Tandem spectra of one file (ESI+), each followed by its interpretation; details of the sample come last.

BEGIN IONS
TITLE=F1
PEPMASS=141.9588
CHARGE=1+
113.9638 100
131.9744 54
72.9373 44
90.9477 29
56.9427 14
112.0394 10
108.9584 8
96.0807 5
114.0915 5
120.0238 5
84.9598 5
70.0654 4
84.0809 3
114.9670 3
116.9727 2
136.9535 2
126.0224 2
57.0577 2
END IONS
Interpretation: Likely iron adduct ion: FeC3H4NO2+. Confidence 0.97. It comes off at 0.3 min.

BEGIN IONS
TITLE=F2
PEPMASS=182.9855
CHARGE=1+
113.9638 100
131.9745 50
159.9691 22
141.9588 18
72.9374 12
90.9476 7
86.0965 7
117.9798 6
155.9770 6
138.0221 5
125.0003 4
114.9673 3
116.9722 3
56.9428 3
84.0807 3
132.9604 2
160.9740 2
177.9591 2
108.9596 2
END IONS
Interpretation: Likely inorganic or metal-containing ion. Confidence 0.80. It comes off at 0.3 min.

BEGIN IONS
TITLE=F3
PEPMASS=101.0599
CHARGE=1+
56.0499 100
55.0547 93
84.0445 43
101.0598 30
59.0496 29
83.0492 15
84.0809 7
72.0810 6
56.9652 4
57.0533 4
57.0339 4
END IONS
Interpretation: Composition C5H9O2+; not identified further. May be an in-source fragment. It comes off at 0.3 min.

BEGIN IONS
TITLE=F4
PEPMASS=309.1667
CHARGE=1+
136.0759 100 C8H10NO+ (C4H15NO6 lost)
84.0808 95 C5H10N+
120.0809 85 C8H10N+ (C4H15NO7 lost)
128.0707 71 C6H10NO2+ (C6H15NO5 lost)
264.1225 58
132.0809 57 C9H10N+ (C3H15NO7 lost)
225.1233 57 C11H17N2O3+ (CH8O4 lost)
166.0863 52 C9H12NO2+ (C3H13NO5 lost)
86.0965 50 C5H12N+
292.1219 46
70.0654 46 C4H8N+
97.0284 41 C5H5O2+
130.0864 41 C6H12NO2+ (C6H13NO5 lost)
213.1233 41 C10H17N2O3+ (C2H8O4 lost)
273.1484 39
309.1649 36 precursor
127.0391 32 C6H7O3+ (C6H18N2O4 lost)
84.0444 31 C4H6NO+
182.0813 30 C9H12NO3+ (C3H13NO4 lost)
274.0964 26
130.0501 25 C5H8NO3+ (C7H17NO4 lost)
226.0143 24
END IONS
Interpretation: Ion C12H25N2O7+, likely [M+H]+ of C12H24N2O7; structure open. Confidence 0.73. It comes off at 0.5 min.
Structure candidates for C12H24N2O7 [M+H]+, most likely first: fructosyl-lysine, NC(CCCCNCC(=O)C(O)C(O)C(O)CO)C(=O)O: 0.18 | something else: 0.82

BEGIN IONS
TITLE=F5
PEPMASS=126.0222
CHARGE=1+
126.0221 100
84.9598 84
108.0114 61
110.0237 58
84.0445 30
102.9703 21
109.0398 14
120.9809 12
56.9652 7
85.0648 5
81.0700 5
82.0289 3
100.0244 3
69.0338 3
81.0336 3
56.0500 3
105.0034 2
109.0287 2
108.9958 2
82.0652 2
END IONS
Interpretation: [M+H]+ of C2H7NO3S, probably Taurine, NCCS(=O)(=O)O. Much of the strong signal is not assigned to this ion. It comes off at 0.6 min.

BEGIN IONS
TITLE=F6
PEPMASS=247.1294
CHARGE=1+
86.0965 100 C5H12N+ (C5H7NO5 lost)
201.1236 60 C9H17N2O3+ (CH2O2 lost)
132.1021 52 C6H14NO2+ (C4H5NO3 lost)
116.0707 45 C5H10NO2+ (C5H9NO3 lost)
72.0810 41 C4H10N+ (C6H9NO5 lost)
88.0393 40 C3H6NO2+ (C7H13NO3 lost)
104.0528 36
141.1024 28 C7H13N2O+ (C3H6O4 lost)
166.0863 27 C9H12NO2+ (CH7NO3 lost)
212.0918 23 C10H14NO4+ (H2O + NH3 lost)
143.1180 19 C7H15N2O+ (C3H4O4 lost)
187.1079 16 C8H15N2O3+ (C2H4O2 lost)
56.0499 15 C3H6N+ (C7H13NO5 lost)
156.1019 11 C8H14NO2+ (C2H5NO3 lost)
183.1130 10 C9H15N2O2+ (CH2O2 + H2O lost)
70.0654 10 C4H8N+ (C6H11NO5 lost)
69.0702 10 C5H9+ (C5H10N2O5 lost)
247.1288 9 precursor
229.1180 8 C10H17N2O4+ (H2O lost)
202.1269 8
87.0998 7
184.0970 7 C9H14NO3+ (CH5NO2 lost)
END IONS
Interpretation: [M+H]+ of C10H18N2O5; a weak lead is H-glu-val-oh, CC(C)C(NC(=O)C(N)CCC(=O)O)C(=O)O or something close to it. Likely class: Carboxylic acids and derivatives. A better scan would help confirm this. Confidence 0.52. It comes off at 0.6 min.
Structure candidates for C10H18N2O5 [M+H]+, most likely first: H-glu-val-oh, CC(C)C(NC(=O)C(N)CCC(=O)O)C(=O)O: 0.38 | gamma-glutamylvaline, CC(C)C(NC(=O)CCC(N)C(=O)O)C(=O)O: 0.10 | something else: 0.52

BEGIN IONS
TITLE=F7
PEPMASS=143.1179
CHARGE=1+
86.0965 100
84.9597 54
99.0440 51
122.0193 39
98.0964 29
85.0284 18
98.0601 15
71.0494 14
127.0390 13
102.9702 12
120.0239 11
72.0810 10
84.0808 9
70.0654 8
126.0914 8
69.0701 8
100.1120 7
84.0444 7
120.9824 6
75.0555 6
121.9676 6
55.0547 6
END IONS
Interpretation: Best ion formula, uncertain: C7H15N2O+. May be an in-source fragment. Much of the strong signal is not assigned to this ion. It comes off at 0.8 min.

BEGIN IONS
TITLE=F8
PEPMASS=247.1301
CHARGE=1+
86.0965 100 C5H12N+ (C5H7NO5 lost)
132.1021 64 C6H14NO2+ (C4H5NO3 lost)
116.0707 60 C5H10NO2+ (C5H9NO3 lost)
104.0528 50
201.1236 36 C9H17N2O3+ (CH2O2 lost)
88.0393 32 C3H6NO2+ (C7H13NO3 lost)
56.0499 18 C3H6N+ (C7H13NO5 lost)
141.1024 18 C7H13N2O+ (C3H6O4 lost)
166.0862 18 C9H12NO2+ (CH7NO3 lost)
72.0810 17 C4H10N+ (C6H9NO5 lost)
212.0917 14 C10H14NO4+ (H2O + NH3 lost)
70.0654 13 C4H8N+ (C6H11NO5 lost)
187.1079 12 C8H15N2O3+ (C2H4O2 lost)
87.0553 11 C3H7N2O+ (C7H12O4 lost)
143.1180 10 C7H15N2O+ (C3H4O4 lost)
183.1128 9 C9H15N2O2+ (CH2O2 + H2O lost)
115.0503 9 C4H7N2O2+ (C6H12O3 lost)
87.0997 8
229.1178 7 C10H17N2O4+ (H2O lost)
133.1055 7
189.1236 6 C8H17N2O3+ (C2H2O2 lost)
69.0701 6 C5H9+ (C5H10N2O5 lost)
END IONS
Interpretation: [M+H]+ of C10H18N2O5; a weak lead is Asp-Ile, CCC(C)C(NC(=O)C(N)CC(=O)O)C(=O)O or something close to it. Likely class: Carboxylic acids and derivatives. Confidence 0.63. It comes off at 0.8 min.
Structure candidates for C10H18N2O5 [M+H]+, most likely first: Asp-Ile, CCC(C)C(NC(=O)C(N)CC(=O)O)C(=O)O: 0.63 | aspartylleucine, CC(C)CC(NC(=O)C(N)CC(=O)O)C(=O)O: 0.11 | something else: 0.26

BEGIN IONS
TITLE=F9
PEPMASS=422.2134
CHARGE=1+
86.0965 100 C5H12N+
185.1285 59 C9H17N2O2+
339.1617 54
126.0550 48 C6H8NO2+
143.1178 42 C7H15N2O+
120.0810 37 C8H10N+
72.0810 34 C4H10N+
338.1709 29 C16H24N3O5+ (CH8O4 lost)
84.0445 28 C4H6NO+
132.1020 27 C6H14NO2+
171.1125 26 C8H15N2O2+
147.0764 25 C5H11N2O3+
209.0919 21 C10H13N2O3+
221.1285 21 C12H17N2O2+
243.1337 21 C11H19N2O4+ (C6H13NO5 lost)
368.1801 21 C17H26N3O6+ (3 H2O lost)
219.1348 21 C9H19N2O4+
136.0759 20 C8H10NO+
179.0816 18 C9H11N2O2+
70.0654 18 C4H8N+
213.1234 18 C10H17N2O3+
203.1422 17 C14H19O+
END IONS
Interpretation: Best ion formula, uncertain: C17H32N3O9+. Another ion of the same compound would help confirm this. Confidence 0.85. It comes off at 0.9 min.

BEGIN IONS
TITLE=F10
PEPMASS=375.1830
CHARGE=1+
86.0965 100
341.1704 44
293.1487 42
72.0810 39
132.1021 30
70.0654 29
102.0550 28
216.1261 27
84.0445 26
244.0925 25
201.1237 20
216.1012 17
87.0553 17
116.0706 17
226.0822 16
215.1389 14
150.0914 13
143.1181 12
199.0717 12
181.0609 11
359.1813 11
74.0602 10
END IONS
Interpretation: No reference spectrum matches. No formula scored well. Low-mass fragments fit 116.0706 C5H10NO2+, 102.0550 C4H8NO2+, 87.0553 C3H7N2O+, 86.0965 C5H12N+, 84.0445 C4H6NO+, 74.0602 C3H8NO+, 72.0810 C4H10N+, 70.0654 C4H8N+. It comes off at 0.9 min.

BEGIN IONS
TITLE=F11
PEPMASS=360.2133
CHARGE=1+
86.0965 100 C5H12N+
185.1650 39 C10H21N2O+ (C6H9NO5 lost)
72.0810 34 C4H10N+
213.1598 15 C11H21N2O2+ (C5H9NO4 lost)
148.0605 11 C5H10NO4+
132.1020 9 C6H14NO2+
74.0603 8 C3H8NO+
215.1391 8 C10H19N2O3+ (C6H11NO3 lost)
233.1494 6 C10H21N2O4+ (C6H9NO2 lost)
70.0654 6 C4H8N+
187.1443 6 C9H19N2O2+ (C7H11NO4 lost)
84.0444 5 C4H6NO+
243.1337 5 C11H19N2O4+ (C5H11NO2 lost)
186.1685 5
261.1484 4
199.1807 4 C11H23N2O+ (C5H7NO5 lost)
87.0997 4
130.0500 4
143.1180 4
84.0808 3
129.1023 3
343.1961 3
END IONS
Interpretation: [M+H]+ of C16H29N3O6; a weak lead is Leu-Val-Glu, CC(C)CC(N)C(=O)NC(C(=O)NC(CCC(=O)O)C(=O)O)C(C)C or something close to it. Likely class: Polypeptides. Confidence 0.51. It comes off at 0.9 min.
Structure candidates for C16H29N3O6 [M+H]+, most likely first: Leu-Val-Glu, CC(C)CC(N)C(=O)NC(C(=O)NC(CCC(=O)O)C(=O)O)C(C)C: 0.08 | Val-Leu-Glu, CC(C)CC(NC(=O)C(N)C(C)C)C(=O)NC(CCC(=O)O)C(=O)O: 0.06 | something else: 0.86

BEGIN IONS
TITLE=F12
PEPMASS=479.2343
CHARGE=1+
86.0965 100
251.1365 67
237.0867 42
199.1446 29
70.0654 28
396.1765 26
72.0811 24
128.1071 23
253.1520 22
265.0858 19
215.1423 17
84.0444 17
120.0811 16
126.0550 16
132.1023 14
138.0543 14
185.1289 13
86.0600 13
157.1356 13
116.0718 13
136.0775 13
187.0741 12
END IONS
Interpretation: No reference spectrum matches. No formula scored well. Low-mass fragments fit 120.0811 C8H10N+, 116.0718 C5H10NO2+, 86.0965 C5H12N+, 86.0600 C4H8NO+, 84.0444 C4H6NO+, 72.0811 C4H10N+, 70.0654 C4H8N+. It comes off at 0.9 min.

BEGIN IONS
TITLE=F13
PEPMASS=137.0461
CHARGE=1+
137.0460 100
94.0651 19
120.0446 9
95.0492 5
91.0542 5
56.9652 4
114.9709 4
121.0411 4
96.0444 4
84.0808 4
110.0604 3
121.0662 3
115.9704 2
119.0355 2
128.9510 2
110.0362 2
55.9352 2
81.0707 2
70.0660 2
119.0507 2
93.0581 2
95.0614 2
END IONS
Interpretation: Ion C5H5N4O+, likely [M+H]+ of C5H4N4O; structure open. It comes off at 0.9 min.

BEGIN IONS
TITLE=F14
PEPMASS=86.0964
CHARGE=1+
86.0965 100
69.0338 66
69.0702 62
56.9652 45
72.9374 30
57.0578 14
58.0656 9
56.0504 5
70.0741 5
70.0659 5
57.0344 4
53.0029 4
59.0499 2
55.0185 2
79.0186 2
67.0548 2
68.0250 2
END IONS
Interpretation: Ion C5H12N+, likely [M+H]+ of C5H11N; structure open. It comes off at 1.0 min.

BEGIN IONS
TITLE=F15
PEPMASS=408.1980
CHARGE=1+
86.0965 100 C5H12N+
136.0759 82 C8H10NO+
70.0654 79 C4H8N+
188.0708 72 C11H10NO2+
120.0808 71 C8H10N+
229.1182 67 C10H17N2O4+ (C6H13NO5 lost)
212.0951 48 C13H12N2O+•
132.1021 48 C6H14NO2+
166.0886 36
373.1421 31
288.1548 31 C12H22N3O5+ (C4H8O4 lost)
246.1486 31 C15H20NO2+ (CH10N2O7 lost)
116.0708 30 C5H10NO2+
72.0811 27 C4H10N+
245.1130 27 C10H17N2O5+ (C6H13NO4 lost)
205.0973 24 C11H13N2O2+
187.1078 23 C8H15N2O3+
104.0528 21
96.0453 21 C5H6NO+
183.1132 20 C9H15N2O2+
249.1595 20 C14H21N2O2+ (C2H9NO7 lost)
129.0660 19 C5H9N2O2+
END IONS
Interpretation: Ion C16H30N3O9+, likely [M+H]+ of C16H29N3O9; structure open. A better scan would help confirm this. Confidence 0.70. It comes off at 1.0 min.

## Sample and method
Species: Mus musculus
MS platform: Q-Exactive
Preparation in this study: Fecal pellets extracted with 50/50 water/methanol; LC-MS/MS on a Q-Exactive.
Time: collection 7
Latitude and longitude as deposited: 32.84 N, 117.26 W
Treatment: room air control
Genotype: LDLR knockout
Material: feces
Dose: 6 weeks
Setting: On counter
Extract: 50/50 water/methanol
Cage: 8
Medium: high-fat diet
Study: Mouse Fecal Metabolites
